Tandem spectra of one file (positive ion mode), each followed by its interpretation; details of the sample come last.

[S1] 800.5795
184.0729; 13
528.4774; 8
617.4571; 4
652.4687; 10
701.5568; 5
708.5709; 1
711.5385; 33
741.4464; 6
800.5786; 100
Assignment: Tentative composition C44H83NO9P+. Observed at 329 s.

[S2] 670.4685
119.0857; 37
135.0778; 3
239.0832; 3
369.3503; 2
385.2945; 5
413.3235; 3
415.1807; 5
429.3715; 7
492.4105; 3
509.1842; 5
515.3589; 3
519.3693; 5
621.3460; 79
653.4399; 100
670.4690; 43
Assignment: Ion C40H64NO7+, likely [M+NH4]+ of C40H60O7; structure open. This scan alone may not settle the call. Estimated probability 0.74. Observed at 329 s.
Chance of each structure for C40H60O7 [M+NH4]+: CCCCCCCCCCCCCCCCCC(=O)OCC(O)C1OC(c2ccc(C)cc2)OC2COC(c3ccc(C)cc3)OC21: 30%; not listed: 70%
Annotated peaks: 119.0857: C9H11+; 385.2945: C22H41O5+; 429.3715: C29H49O2+; 519.3693: C31H51O6+; 653.4399: C40H61O7+; 670.4690: C40H64NO7+ (precursor)

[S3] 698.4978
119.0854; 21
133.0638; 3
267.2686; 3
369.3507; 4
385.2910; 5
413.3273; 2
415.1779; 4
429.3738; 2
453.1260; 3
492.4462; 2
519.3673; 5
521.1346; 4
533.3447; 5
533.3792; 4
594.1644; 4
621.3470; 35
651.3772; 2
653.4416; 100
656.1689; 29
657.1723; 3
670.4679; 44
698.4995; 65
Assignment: Precursor loses C2H4 to 670.4679, C2H7N to 653.4416. By mass alone: 119.0854 C9H11+. Formula: undetermined. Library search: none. Observed at 329 s.

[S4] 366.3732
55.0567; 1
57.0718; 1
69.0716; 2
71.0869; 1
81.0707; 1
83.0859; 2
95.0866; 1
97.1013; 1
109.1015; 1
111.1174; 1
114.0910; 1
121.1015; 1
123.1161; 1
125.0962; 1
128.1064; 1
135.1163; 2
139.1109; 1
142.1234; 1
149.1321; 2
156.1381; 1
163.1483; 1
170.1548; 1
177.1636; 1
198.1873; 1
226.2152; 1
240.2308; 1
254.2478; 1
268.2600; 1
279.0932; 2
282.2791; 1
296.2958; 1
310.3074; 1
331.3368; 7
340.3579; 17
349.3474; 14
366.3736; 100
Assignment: A weak lead: FA 24:1 amide, C24H47NO, [M+H]+. Estimated probability 0.60. Observed at 326 s.
Annotated peaks: 81.0707: C6H9+; 83.0859: C6H11+; 95.0866: C7H11+; 97.1013: C7H13+; 109.1015: C8H13+; 111.1174: C8H15+; 121.1015: C9H13+; 123.1161: C9H15+; 125.0962: C8H13O+; 128.1064: C7H14NO+; 135.1163: C10H15+; 142.1234: C8H16NO+; 149.1321: C11H17+; 163.1483: C12H19+; 170.1548: C10H20NO+; 177.1636: C13H21+; 254.2478: C16H32NO+; 282.2791: C18H36NO+; 296.2958: C19H38NO+; 331.3368: C24H43+; 340.3579: C22H46NO+; 349.3474: C24H45O+; 366.3736: C24H48NO+ (precursor)

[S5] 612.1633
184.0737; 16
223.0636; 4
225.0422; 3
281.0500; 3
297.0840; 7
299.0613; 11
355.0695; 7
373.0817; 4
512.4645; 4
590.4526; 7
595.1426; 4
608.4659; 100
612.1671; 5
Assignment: Reads as siloxane background ion. This scan alone may not settle the call. Estimated probability 0.93. Observed at 320 s.

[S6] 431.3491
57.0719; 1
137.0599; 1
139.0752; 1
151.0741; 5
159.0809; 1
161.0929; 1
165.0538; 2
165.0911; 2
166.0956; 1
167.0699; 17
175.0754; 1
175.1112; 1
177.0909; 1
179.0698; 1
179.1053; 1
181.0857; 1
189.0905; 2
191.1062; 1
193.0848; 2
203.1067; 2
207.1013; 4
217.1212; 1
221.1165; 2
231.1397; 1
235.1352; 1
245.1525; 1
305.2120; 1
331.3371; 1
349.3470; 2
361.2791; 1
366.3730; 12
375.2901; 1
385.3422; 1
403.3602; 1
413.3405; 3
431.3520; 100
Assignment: Tentative composition C28H47O3+. Estimated probability 0.72. Observed at 327 s.
Chance of each structure for C28H46O3 [M+H]+: CC1=C(C)C2=C(CCC(C)(CCCC(C)CCCC(C)CCCC(C)C)O2)C(=O)C1=O: 11%; CC(=CCC1=C(O)C(C)=C(C)C(=O)C1=O)CCCC(C)CCCC(C)CCCC(C)C: 6%; Cc1c(O)cc2c(c1C)OC(C)(CCCC(C)CCCC(C)CCCC(C)C)CC2=O: 5%; Cc1c(O)cc2c(c1C=O)OC(C)(CCCC(C)CCCC(C)CCCC(C)C)CC2: 3%; not listed: 75%
Annotated peaks: 137.0599: C8H9O2+; 165.0538: C9H9O3+; 165.0911: C10H13O2+; 167.0699: C9H11O3+; 175.0754: C11H11O2+; 177.0909: C11H13O2+; 179.0698: C10H11O3+; 181.0857: C10H13O3+; 189.0905: C12H13O2+; 203.1067: C13H15O2+; 207.1013: C12H15O3+; 217.1212: C14H17O2+; 221.1165: C13H17O3+; 305.2120: C19H29O3+; 331.3371: C24H43+; 349.3470: C24H45O+; 413.3405: C28H45O2+; 431.3520: C28H47O3+ (precursor)

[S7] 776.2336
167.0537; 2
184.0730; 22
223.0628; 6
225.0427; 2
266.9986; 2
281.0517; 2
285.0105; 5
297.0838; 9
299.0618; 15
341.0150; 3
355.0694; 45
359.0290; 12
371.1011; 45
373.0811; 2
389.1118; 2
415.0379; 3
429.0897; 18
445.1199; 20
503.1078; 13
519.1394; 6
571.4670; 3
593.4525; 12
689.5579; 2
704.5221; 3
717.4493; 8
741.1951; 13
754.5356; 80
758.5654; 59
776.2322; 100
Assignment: Reads as siloxane background ion. This scan alone may not settle the call. Estimated probability 0.93. Observed at 334 s.

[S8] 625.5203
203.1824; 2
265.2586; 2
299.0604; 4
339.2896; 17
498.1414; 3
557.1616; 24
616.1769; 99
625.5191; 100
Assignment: Reads as siloxane background ion. This scan alone may not settle the call. Estimated probability 0.93. Observed at 320 s.

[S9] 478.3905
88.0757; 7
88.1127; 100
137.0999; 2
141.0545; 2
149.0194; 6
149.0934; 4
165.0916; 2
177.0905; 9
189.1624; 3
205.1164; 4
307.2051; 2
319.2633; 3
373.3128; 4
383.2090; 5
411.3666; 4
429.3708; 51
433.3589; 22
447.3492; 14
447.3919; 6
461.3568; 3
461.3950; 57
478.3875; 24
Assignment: Tentative composition C29H52NO4+. Observed at 328 s.

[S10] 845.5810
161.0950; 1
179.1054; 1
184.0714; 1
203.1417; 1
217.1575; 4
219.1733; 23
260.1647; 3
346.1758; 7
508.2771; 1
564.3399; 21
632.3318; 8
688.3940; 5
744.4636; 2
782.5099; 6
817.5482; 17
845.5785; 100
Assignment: A weak lead: PC 40:9, C48H78NO8P, [M+NH4]+. This scan alone may not settle the call. Estimated probability 0.63. Observed at 319 s.
Annotated peaks: 219.1733: C15H23O+; 260.1647: C16H22NO2+; 632.3318: C34H51NO8P+; 688.3940: C38H59NO8P+; 744.4636: C42H67NO8P+; 782.5099: C46H73NO7P+; 817.5482: C46H78N2O8P+; 845.5785: C48H82N2O8P+ (precursor)

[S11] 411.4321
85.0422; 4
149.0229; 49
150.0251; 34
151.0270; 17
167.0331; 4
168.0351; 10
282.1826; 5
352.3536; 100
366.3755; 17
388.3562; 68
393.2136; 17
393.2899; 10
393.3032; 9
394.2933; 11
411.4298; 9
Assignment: Tentative composition C26H55N2O+. This scan alone may not settle the call. Some main peaks are unassigned, so the spectrum may be mixed. Observed at 328 s.

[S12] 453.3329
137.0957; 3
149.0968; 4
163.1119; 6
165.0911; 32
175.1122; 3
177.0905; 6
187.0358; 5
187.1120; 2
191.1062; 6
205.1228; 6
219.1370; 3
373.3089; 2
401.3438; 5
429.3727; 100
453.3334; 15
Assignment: Tentative composition C28H46NaO3+. Some main peaks are unassigned, so the spectrum may be mixed. Observed at 330 s.

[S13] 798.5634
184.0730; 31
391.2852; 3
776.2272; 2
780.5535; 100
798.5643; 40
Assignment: Ion C44H81NO9P+, likely [M+H]+ of C44H80NO9P; structure open. Estimated probability 0.90. Observed at 334 s.
Annotated peaks: 184.0730: C5H15NO4P+; 780.5535: C44H79NO8P+; 798.5643: C44H81NO9P+ (precursor)

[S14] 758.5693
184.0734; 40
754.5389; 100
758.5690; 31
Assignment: Ion formula C42H81NO8P+; adduct and structure open. Some main peaks are unassigned, so the spectrum may be mixed. Observed at 333 s.

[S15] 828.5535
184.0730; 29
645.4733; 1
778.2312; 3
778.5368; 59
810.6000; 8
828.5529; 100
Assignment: Tentative composition C48H79NO8P+. Estimated probability 0.64. Observed at 332 s.
Annotated peaks: 184.0730: C5H15NO4P+; 778.5368: C44H77NO8P+; 828.5529: C48H79NO8P+ (precursor)

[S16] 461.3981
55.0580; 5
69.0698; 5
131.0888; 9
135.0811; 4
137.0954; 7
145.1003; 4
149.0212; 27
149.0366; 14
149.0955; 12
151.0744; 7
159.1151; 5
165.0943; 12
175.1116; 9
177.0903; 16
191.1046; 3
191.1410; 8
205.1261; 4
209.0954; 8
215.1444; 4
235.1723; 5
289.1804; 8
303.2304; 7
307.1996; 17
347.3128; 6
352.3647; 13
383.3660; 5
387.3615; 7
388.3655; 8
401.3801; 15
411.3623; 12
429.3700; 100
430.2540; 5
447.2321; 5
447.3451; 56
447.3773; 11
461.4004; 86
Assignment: Ion formula C30H53O3+; adduct and structure open. This scan alone may not settle the call. Observed at 328 s.

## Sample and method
Organism: Mus musculus
Run details: time: 10 months; treatment: maternal Western high-fat diet, no BPA; material: plasma
Data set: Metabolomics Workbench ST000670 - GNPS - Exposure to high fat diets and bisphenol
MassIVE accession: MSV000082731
